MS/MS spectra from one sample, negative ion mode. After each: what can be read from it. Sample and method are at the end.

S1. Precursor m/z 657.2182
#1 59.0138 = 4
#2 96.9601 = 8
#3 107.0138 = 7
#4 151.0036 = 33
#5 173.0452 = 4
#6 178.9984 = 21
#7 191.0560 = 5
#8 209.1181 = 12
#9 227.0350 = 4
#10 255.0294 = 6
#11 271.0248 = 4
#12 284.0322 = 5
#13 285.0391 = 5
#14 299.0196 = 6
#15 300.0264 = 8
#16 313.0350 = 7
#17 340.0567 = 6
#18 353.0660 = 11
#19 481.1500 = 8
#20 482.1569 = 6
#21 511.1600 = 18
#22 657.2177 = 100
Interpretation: Losses from the precursor: C6H10O4 to 511.1600. Best ion formula, uncertain: C33H37O14-. Energy setting: 27.5.

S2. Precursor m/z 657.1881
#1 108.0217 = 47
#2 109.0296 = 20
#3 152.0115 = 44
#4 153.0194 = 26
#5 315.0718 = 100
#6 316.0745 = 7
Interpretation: Ranked ion formulas (unconfirmed): C25H37O20- (score 0.88, explains 94%); C38H29N2O9- (score 0.09, explains 94%). If C25H37O20-: main product ions: 315.0718 C13H15O9-, 153.0194 C7H5O4-. Energy setting: 27.5.

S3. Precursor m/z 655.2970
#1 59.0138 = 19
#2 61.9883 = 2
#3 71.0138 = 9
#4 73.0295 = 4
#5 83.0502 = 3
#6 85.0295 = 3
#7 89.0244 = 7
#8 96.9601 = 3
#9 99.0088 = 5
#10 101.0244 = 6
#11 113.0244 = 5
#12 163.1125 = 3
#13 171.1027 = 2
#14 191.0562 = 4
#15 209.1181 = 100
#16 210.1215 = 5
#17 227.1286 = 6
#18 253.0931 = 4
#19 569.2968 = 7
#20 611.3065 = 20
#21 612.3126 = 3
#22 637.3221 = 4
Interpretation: Ion C32H47O14-, likely [M-H]- of C32H48O14; structure open. Energy setting: 27.5.

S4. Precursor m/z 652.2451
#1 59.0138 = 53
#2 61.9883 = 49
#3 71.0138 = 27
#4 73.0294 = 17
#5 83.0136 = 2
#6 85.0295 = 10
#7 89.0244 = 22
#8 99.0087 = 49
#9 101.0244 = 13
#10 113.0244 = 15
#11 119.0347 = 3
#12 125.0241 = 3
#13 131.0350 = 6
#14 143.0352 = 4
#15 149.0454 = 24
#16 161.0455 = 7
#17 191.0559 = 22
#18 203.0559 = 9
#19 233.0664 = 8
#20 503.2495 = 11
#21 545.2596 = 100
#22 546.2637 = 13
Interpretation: By mass alone: 99.0087 C4H3O3-, 71.0138 C3H3O2-, 59.0138 C2H3O2-. Ranked ion formulas (unconfirmed): C31H44NO10P2- (score 0.31, explains 98%). Energy setting: 27.5.

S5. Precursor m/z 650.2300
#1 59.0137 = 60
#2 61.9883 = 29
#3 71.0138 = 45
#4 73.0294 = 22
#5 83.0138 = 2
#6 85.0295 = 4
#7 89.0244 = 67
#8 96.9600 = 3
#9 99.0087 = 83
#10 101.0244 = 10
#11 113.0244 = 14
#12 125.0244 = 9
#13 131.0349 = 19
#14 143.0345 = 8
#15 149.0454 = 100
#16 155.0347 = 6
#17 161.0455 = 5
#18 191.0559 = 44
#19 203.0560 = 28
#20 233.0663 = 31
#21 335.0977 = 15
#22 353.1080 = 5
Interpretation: By mass alone: 99.0087 C4H3O3-, 89.0244 C3H5O3-, 59.0137 C2H3O2-. Energy setting: 27.5.

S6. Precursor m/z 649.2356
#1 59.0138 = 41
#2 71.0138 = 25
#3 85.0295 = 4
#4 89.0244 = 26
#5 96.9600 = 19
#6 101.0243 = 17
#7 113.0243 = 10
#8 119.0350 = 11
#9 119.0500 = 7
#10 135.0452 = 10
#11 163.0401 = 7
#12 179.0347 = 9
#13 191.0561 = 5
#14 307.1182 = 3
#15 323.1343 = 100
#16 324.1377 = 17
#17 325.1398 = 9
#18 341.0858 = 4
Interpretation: By mass alone: 89.0244 C3H5O3-, 71.0138 C3H3O2-, 59.0138 C2H3O2-. Energy setting: 27.5.

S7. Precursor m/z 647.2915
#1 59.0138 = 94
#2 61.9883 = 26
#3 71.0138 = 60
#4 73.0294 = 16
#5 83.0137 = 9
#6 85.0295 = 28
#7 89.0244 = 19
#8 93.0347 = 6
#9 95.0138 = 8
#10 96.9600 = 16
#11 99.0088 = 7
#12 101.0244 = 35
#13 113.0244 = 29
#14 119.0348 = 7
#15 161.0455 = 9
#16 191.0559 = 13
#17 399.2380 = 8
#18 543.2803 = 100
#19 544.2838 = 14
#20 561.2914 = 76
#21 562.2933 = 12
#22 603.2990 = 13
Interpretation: Losses from the precursor: C3H2O3 to 561.2914. Composition C30H47O15-; not identified further. Energy setting: 27.5.

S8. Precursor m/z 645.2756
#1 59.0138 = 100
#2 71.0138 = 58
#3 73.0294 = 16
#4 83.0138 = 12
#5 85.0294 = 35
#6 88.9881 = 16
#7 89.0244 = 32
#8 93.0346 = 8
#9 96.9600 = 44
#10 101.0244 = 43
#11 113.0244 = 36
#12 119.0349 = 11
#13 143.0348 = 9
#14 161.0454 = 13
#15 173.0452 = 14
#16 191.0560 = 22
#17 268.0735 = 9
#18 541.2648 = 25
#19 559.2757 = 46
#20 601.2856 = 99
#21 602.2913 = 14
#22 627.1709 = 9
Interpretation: Losses from the precursor: CO2 to 601.2856, C3H2O3 to 559.2757. Peaks explained: 559.2757 C27H43O12-, 71.0138 C3H3O2-, 59.0138 C2H3O2-. Best ion formula, uncertain: C30H45O15-. Energy setting: 27.5.

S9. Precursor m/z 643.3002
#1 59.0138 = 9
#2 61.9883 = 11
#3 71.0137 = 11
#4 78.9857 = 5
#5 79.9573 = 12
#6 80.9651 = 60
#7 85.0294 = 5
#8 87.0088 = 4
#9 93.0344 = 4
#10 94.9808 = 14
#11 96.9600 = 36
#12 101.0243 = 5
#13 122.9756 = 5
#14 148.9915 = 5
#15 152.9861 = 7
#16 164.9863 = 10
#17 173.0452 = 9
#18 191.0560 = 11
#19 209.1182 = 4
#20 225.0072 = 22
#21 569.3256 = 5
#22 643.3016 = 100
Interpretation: By mass alone: 101.0243 C4H5O3-, 71.0137 C3H3O2-, 59.0138 C2H3O2-. Energy setting: 27.5.

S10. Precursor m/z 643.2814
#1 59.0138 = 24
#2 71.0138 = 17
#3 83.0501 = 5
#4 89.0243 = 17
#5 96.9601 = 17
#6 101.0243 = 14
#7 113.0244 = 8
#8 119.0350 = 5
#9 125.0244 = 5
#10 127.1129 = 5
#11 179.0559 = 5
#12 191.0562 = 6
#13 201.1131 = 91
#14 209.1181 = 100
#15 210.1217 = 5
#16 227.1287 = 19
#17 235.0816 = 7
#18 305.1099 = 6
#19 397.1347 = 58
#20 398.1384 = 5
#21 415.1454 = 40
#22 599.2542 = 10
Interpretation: By mass alone: 89.0243 C3H5O3-, 71.0138 C3H3O2-, 59.0138 C2H3O2-. Ranked ion formulas (unconfirmed): C31H49O10P2- (score 0.48, explains 95%). Energy setting: 27.5.

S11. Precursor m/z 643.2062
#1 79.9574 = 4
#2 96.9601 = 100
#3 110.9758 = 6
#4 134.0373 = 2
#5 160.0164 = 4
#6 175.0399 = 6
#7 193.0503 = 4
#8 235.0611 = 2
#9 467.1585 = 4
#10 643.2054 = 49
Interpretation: Best ion formula, uncertain: C29H39O14S-. Energy setting: 27.5.

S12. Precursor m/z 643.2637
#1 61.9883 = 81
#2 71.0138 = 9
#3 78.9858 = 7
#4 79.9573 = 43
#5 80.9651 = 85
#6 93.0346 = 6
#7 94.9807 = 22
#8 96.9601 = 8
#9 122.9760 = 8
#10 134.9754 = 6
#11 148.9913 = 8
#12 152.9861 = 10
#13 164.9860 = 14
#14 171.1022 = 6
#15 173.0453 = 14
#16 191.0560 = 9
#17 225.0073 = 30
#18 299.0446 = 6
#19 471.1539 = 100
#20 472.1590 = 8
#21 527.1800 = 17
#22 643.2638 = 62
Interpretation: By mass alone: 93.0346 C6H5O-, 71.0138 C3H3O2-. Energy setting: 27.5.

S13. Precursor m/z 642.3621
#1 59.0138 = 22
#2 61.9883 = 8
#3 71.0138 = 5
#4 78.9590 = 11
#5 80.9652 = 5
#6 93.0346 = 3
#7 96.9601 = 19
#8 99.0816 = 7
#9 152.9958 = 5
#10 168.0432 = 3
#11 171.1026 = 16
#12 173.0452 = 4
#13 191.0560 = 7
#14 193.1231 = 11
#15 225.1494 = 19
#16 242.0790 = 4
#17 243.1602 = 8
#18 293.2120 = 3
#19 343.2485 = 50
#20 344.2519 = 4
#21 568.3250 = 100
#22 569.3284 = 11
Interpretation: By mass alone: 99.0816 C6H11O-, 59.0138 C2H3O2-. Energy setting: 27.5.

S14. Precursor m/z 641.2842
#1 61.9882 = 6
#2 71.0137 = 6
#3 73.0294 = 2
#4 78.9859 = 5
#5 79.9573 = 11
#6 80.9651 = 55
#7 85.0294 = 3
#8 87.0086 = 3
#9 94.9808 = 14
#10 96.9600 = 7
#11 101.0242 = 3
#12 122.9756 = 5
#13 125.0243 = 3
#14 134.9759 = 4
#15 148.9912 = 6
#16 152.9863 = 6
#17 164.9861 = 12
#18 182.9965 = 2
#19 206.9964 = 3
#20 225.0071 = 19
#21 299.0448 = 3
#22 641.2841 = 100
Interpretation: By mass alone: 125.0243 C6H5O3-, 87.0086 C3H3O3-, 71.0137 C3H3O2-. Energy setting: 27.5.

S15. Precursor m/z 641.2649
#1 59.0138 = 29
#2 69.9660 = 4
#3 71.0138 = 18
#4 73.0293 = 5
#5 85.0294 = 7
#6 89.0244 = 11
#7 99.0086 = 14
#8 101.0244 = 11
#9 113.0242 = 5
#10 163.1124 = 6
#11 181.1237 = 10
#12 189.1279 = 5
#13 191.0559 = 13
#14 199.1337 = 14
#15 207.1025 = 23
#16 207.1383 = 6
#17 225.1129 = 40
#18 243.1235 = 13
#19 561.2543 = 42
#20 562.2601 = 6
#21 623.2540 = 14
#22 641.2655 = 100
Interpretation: Peaks explained: 225.1129 C12H17O4-, 207.1025 C12H15O3-, 199.1337 C11H19O3-, 99.0086 C4H3O3-, 71.0138 C3H3O2-, 59.0138 C2H3O2-. Ion C27H45O17-, likely [M-H]- of C27H46O17; structure open. Energy setting: 27.5.

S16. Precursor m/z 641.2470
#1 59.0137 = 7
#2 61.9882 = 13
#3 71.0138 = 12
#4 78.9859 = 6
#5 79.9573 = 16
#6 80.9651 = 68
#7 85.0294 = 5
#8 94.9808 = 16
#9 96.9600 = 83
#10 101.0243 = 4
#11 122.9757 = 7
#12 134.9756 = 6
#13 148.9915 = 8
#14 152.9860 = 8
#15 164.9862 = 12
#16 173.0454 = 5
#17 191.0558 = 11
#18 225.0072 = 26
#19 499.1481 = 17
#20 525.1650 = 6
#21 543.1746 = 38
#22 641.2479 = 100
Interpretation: By mass alone: 85.0294 C4H5O2-, 71.0138 C3H3O2-, 59.0137 C2H3O2-. Energy setting: 27.5.

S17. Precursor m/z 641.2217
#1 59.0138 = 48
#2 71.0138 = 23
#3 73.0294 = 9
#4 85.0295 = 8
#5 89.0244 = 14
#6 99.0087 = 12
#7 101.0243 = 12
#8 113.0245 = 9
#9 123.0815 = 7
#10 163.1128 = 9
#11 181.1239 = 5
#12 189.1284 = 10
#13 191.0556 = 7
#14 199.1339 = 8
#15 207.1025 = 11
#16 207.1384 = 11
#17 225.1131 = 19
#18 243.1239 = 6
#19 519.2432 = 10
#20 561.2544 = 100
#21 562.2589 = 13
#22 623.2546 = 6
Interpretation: By mass alone: 89.0244 C3H5O3-, 71.0138 C3H3O2-, 59.0138 C2H3O2-. Energy setting: 27.5.

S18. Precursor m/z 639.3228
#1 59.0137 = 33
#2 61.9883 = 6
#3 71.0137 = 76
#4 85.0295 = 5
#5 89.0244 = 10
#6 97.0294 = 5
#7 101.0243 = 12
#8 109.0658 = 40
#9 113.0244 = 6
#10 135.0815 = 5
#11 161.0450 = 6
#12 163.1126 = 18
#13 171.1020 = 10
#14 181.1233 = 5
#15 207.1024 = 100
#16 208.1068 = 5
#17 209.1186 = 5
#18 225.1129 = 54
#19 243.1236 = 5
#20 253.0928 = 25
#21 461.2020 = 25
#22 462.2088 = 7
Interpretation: Fragments: 225.1129 C12H17O4-, 207.1024 C12H15O3-, 109.0658 C7H9O-, 71.0137 C3H3O2-. Best ion formula, uncertain: C29H51O15-. Energy setting: 27.5.

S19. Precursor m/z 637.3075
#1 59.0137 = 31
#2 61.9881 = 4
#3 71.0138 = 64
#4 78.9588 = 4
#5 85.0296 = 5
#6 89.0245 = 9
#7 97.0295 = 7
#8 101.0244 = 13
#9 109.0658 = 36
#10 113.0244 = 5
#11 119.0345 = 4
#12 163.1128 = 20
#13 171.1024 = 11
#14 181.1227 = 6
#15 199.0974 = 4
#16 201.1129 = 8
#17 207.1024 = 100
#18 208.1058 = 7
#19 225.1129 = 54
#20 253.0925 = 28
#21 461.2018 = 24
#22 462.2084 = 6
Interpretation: Ion C29H49O15-, likely [M-H]- of C29H50O15; structure open. Energy setting: 27.5.

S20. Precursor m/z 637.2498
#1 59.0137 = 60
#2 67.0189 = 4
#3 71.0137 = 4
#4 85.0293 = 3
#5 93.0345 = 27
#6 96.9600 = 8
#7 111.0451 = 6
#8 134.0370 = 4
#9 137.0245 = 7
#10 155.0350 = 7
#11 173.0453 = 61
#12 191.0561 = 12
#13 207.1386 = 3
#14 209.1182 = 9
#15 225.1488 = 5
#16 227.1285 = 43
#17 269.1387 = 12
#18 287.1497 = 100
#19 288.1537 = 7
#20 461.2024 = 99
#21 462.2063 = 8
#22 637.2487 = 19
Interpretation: Main product ions: 461.2024 C21H33O11-, 173.0453 C7H9O5-, 59.0137 C2H3O2-. Best ion formula, uncertain: C31H41O14-. Energy setting: 27.5.

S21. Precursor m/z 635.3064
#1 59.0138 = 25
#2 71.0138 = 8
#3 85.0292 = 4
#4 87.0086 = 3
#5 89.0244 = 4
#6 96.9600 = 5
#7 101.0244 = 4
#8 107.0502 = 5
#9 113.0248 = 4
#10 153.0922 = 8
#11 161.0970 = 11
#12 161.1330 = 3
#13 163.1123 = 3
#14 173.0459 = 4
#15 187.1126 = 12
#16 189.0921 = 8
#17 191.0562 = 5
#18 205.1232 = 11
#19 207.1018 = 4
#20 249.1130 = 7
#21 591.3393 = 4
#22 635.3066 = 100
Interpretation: Fragments: 187.1126 C13H15O-, 59.0138 C2H3O2-. Ion C33H47O12-, likely [M-H]- of C33H48O12; structure open. Energy setting: 27.5.

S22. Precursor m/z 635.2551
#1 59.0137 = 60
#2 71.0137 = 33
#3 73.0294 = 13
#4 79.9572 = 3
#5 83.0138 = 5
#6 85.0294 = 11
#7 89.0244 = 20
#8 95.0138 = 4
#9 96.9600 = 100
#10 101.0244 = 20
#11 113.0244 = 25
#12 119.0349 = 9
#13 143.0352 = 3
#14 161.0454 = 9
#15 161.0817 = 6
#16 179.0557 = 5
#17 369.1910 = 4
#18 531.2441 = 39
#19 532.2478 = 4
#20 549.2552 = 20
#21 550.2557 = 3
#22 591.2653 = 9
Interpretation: Losses from the precursor: C3H2O3 to 549.2552. Assigned ions: 113.0244 C5H5O3-, 71.0137 C3H3O2-, 59.0137 C2H3O2-. Ion C28H43O16-, likely [M-H]- of C28H44O16; structure open. Energy setting: 27.5.

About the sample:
Organism listed for the study: Calystegia hederacea
Acquired on: Q Exactive
Title: Reference metabolome of Calystegia hederacea, several tissues, redundant spectra removed
